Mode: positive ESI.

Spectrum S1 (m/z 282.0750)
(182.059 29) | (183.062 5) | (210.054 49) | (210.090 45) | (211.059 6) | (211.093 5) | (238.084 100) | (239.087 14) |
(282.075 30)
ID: C16H12NO4+; most likely C16H11NO4 as [M+H]+. No structure assigned. (p = 0.80). tR 15 s.
Peak assignments: 282.075: C16H12NO4+ (precursor); 238.084: C15H12NO2+ loss of CO2; 210.090: C14H12NO+ loss of C2O3; 210.054: C13H8NO2+ loss of C3H4O2; 182.059: C12H8NO+ loss of C4H4O3

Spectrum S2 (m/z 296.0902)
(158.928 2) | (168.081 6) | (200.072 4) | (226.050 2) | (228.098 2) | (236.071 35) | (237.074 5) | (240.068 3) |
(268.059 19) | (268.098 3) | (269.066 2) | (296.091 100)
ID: Ion formula probably C17H14NO4+. (p = 0.70). tR 131 s.
Peak assignments: 296.091: C17H14NO4+ (precursor); 268.059: C15H10NO4+ loss of C2H4; 236.071: C15H10NO2+ loss of C2H4O2; 226.050: C13H8NO3+ loss of C4H6O; 168.081: C12H10N+ loss of C5H4O4

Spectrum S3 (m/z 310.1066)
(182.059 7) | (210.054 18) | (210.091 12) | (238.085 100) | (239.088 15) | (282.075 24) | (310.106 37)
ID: Ion formula probably C18H16NO4+. (p = 0.58). tR 169 s.
Peak assignments: 310.106: C18H16NO4+ (precursor); 282.075: C16H12NO4+ loss of C2H4; 238.085: C15H12NO2+ loss of C3H4O2; 210.091: C14H12NO+ loss of C4H4O3; 210.054: C13H8NO2+ loss of C5H8O2; 182.059: C12H8NO+ loss of C6H8O3

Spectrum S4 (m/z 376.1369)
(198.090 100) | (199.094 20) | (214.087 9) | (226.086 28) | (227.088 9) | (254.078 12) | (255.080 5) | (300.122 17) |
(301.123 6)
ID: C19H22NO7+; most likely C19H21NO7 as [M+H]+. No structure assigned. (p = 0.89). tR 181 s.
Peak assignments: 300.122: C17H18NO4+ loss of C2H4O3; 254.078: C15H12NO3+ loss of C4H10O4; 226.086: C14H12NO2+ loss of C5H10O5; 198.090: C13H12NO+ loss of C6H10O6

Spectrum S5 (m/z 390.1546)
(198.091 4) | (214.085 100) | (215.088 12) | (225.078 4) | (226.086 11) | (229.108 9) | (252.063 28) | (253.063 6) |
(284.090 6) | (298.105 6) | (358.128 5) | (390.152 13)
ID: C20H24NO7+; most likely C20H23NO7 as [M+H]+. No structure assigned. (p = 0.74). tR 189 s.
Peak assignments: 390.152: C20H24NO7+ (precursor); 358.128: C19H20NO6+ loss of CH4O; 298.105: C17H16NO4+ loss of C3H8O3; 284.090: C16H14NO4+ loss of C4H10O3; 252.063: C12H12O6+•; 226.086: C14H12NO2+ loss of C6H12O5; 214.085: C13H12NO2+ loss of C7H12O5; 198.091: C13H12NO+ loss of C7H12O6

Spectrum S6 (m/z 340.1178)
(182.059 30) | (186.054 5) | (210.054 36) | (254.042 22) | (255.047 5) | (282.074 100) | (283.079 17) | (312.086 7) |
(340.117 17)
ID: Ion formula probably C19H18NO5+. (p = 0.73). tR 193 s.
Peak assignments: 340.117: C19H18NO5+ (precursor); 312.086: C17H14NO5+ loss of C2H4; 282.074: C16H12NO4+ loss of C3H6O; 254.042: C14H8NO4+ loss of C5H10O; 210.054: C13H8NO2+ loss of C6H10O3; 186.054: C11H8NO2+ loss of C8H10O3; 182.059: C12H8NO+ loss of C7H10O4

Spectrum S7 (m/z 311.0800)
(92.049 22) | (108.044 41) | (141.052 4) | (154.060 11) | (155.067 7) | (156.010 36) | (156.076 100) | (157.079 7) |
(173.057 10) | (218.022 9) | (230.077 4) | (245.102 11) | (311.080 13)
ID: [M+H]+ of C12H14N4O4S, probably Sulfadimethoxine, COc1cc(NS(=O)(=O)c2ccc(N)cc2)nc(OC)n1. Class: Benzene and substituted derivatives. (p = 0.79). tR 235 s.
Possible structures for C12H14N4O4S [M+H]+ (probability): Sulfadimethoxine, COc1cc(NS(=O)(=O)c2ccc(N)cc2)nc(OC)n1 (0.79); sulphamoprine, COc1cc(OC)nc(NS(=O)(=O)c2ccc(N)cc2)n1 (0.09); Sulfadoxine, COc1ncnc(NS(=O)(=O)c2ccc(N)cc2)c1OC (0.05); something else (0.07)
Peak assignments: 311.080: C12H15N4O4S+ (precursor); 245.102: C12H13N4O2+ loss of H2O2S; 218.022: C6H8N3O4S+ loss of C6H7N; 156.076: C6H10N3O2+ loss of C6H5NO2S; 156.010: C6H6NO2S+ loss of C6H9N3O2; 154.060: C6H8N3O2+ loss of C6H7NO2S; 108.044: C6H6NO+; 92.049: C6H6N+

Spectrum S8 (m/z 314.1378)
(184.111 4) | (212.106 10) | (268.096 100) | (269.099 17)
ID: [M+H]+ of C18H19NO4, probably Coumarin 314, CCOC(=O)c1cc2cc3c4c(c2oc1=O)CCCN4CCC3. Class: Coumarins and derivatives. (p = 0.89). tR 337 s.
Possible structures for C18H19NO4 [M+H]+ (probability): Coumarin 314, CCOC(=O)c1cc2cc3c4c(c2oc1=O)CCCN4CCC3 (0.89); something else (0.11)
Peak assignments: 268.096: C16H14NO3+ loss of C2H6O; 212.106: C14H14NO+ loss of C4H6O3; 184.111: C13H14N+ loss of C5H6O4

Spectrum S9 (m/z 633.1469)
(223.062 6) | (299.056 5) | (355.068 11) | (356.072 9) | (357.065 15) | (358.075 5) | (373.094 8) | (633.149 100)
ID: Reads as siloxane background ion. (p = 0.95). tR 544 s.

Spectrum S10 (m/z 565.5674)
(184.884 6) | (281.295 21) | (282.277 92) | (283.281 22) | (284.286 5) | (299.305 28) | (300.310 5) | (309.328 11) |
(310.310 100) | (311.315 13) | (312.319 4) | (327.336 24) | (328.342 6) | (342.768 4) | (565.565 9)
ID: [M+H]+ of C36H72N2O2; probably N-[2-(hexadecanoylamino)ethyl]octadecanamide, CCCCCCCCCCCCCCCCCC(=O)NCCNC(=O)CCCCCCCCCCCCCCC or a near isomer. Class: Fatty Acyls. (p = 0.73). tR 562 s.
Possible structures for C36H72N2O2 [M+H]+ (probability): N-[2-(hexadecanoylamino)ethyl]octadecanamide, CCCCCCCCCCCCCCCCCC(=O)NCCNC(=O)CCCCCCCCCCCCCCC (0.73); something else (0.27)
Peak assignments: 565.565: C36H73N2O2+ (precursor); 327.336: C20H43N2O+; 310.310: C20H40NO+; 299.305: C18H39N2O+; 282.277: C18H36NO+; 281.295: C18H37N2+

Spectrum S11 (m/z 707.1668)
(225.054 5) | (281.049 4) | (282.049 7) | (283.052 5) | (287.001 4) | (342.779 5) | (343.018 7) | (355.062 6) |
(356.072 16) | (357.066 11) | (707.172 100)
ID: Reads as siloxane background ion. This scan alone may not settle the call. (p = 0.93). tR 574 s.

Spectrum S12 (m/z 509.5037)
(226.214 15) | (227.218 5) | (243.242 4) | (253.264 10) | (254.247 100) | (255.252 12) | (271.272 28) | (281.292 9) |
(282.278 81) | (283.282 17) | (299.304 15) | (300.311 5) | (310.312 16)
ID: Tentatively N-[2-(tetradecanoylamino)ethyl]hexadecanamide, CCCCCCCCCCCCCCCC(=O)NCCNC(=O)CCCCCCCCCCCCC or a related isomer (C32H64N2O2, [M+H]+). Class: Fatty Acyls. (p = 0.50). tR 637 s.
Possible structures for C32H64N2O2 [M+H]+ (probability): N-[2-(tetradecanoylamino)ethyl]hexadecanamide, CCCCCCCCCCCCCCCC(=O)NCCNC(=O)CCCCCCCCCCCCC (0.50); something else (0.50)
Peak assignments: 299.304: C18H39N2O+; 282.278: C18H36NO+; 271.272: C16H35N2O+; 254.247: C16H32NO+; 253.264: C16H33N2+; 243.242: C14H31N2O+; 226.214: C14H28NO+

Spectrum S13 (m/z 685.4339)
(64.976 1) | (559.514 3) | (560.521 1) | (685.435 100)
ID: Ion formula C42H63NaO4P+; adduct and structure open. This ion alone may not settle the call. tR 683 s.

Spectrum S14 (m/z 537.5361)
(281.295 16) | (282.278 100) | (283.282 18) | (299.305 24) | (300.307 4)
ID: Tentatively N-[2-(hexadecanoylamino)ethyl]hexadecanamide, CCCCCCCCCCCCCCCC(=O)NCCNC(=O)CCCCCCCCCCCCCCC or a related isomer (C34H68N2O2, [M+H]+). Class: Fatty Acyls. (p = 0.68). tR 685 s.
Possible structures for C34H68N2O2 [M+H]+ (probability): N-[2-(hexadecanoylamino)ethyl]hexadecanamide, CCCCCCCCCCCCCCCC(=O)NCCNC(=O)CCCCCCCCCCCCCCC (0.68); something else (0.32)
Peak assignments: 299.305: C18H39N2O+; 282.278: C18H36NO+; 281.295: C18H37N2+

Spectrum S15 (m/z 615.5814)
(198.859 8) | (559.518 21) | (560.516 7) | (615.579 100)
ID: Reads as inorganic or metal-containing ion. This scan alone may not settle the call. (p = 0.78). tR 694 s.

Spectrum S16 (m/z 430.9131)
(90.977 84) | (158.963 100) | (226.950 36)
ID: Reads as inorganic or metal-containing ion. (p = 0.80). tR 729 s.

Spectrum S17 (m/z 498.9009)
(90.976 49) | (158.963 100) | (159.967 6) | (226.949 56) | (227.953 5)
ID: Reads as salt cluster ion (C7H3O10F6Na6+). (p = 0.96). tR 729 s.

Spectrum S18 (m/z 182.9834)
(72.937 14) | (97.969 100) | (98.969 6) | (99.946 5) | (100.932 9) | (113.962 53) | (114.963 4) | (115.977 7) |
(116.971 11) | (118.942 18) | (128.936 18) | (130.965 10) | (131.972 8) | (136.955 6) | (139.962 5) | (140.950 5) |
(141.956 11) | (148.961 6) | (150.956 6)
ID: Reads as inorganic or metal-containing ion. (p = 0.80). tR 743 s.

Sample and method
Mass spectrometer: maXis
This injection: run type: standard; method: C18 UHPLC maXis positive; material: standard mix
Dataset: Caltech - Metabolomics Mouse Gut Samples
